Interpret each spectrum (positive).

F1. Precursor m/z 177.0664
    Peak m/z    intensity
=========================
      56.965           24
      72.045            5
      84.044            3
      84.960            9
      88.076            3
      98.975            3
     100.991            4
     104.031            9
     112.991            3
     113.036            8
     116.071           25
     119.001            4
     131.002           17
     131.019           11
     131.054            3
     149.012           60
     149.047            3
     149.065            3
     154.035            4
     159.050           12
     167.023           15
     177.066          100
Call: No confident match or formula. Observed at 22 s.

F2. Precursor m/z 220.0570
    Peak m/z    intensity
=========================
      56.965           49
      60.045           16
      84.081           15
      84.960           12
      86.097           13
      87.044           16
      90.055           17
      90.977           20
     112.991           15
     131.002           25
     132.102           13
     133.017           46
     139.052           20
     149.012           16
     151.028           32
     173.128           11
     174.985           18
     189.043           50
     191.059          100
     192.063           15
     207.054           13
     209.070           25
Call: By mass alone: 90.055 C3H8NO2+, 87.044 C4H7O2+, 84.081 C5H10N+, 60.045 C2H6NO+. Observed at 34 s.

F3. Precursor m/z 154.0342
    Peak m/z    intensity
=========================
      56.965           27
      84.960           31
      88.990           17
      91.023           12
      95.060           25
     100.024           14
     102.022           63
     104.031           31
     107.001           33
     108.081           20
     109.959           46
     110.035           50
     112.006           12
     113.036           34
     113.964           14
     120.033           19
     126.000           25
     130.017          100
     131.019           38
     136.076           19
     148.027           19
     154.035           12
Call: By mass alone: 110.035 C4H4N3O+. Observed at 23 s.

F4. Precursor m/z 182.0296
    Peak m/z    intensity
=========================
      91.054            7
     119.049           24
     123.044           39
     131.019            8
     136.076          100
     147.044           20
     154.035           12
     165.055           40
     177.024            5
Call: Losses from the precursor: CO to 154.035. Observed at 23 s.

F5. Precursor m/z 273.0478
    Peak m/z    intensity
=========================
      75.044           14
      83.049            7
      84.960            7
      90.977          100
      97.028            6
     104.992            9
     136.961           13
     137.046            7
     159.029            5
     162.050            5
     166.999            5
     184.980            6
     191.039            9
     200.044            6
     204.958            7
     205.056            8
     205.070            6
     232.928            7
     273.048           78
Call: By mass alone: 137.046 C5H5N4O+, 97.028 C5H5O2+, 83.049 C5H7O+, 75.044 C3H7O2+. Observed at 19 s.

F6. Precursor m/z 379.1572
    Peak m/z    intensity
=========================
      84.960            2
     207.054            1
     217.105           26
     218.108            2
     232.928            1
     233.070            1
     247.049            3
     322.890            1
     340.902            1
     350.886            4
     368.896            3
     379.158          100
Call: Tentative composition C14H28NaO10+. (p = 0.60). Observed at 26 s.
Annotated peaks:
  217.105 C8H18NaO5+
  379.158 C14H28NaO10+ precursor

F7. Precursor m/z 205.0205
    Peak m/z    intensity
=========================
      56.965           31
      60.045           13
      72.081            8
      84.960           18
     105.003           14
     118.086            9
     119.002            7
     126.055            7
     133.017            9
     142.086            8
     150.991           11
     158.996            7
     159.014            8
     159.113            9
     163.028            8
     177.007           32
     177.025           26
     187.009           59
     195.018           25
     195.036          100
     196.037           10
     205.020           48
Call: Losses from the precursor: H2O to 187.009, CO to 177.025. Observed at 22 s.

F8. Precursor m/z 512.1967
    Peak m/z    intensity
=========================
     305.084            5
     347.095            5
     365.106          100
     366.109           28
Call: The ion is C20H34NO14+. A better scan would help confirm this. Observed at 16 s.

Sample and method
Source: Homo sapiens
Mass spectrometer: Q Exactive
Study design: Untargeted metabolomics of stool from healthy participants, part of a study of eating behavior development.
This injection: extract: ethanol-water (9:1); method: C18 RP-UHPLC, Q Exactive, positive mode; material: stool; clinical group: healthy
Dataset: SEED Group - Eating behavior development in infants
Keywords: Metabolomics
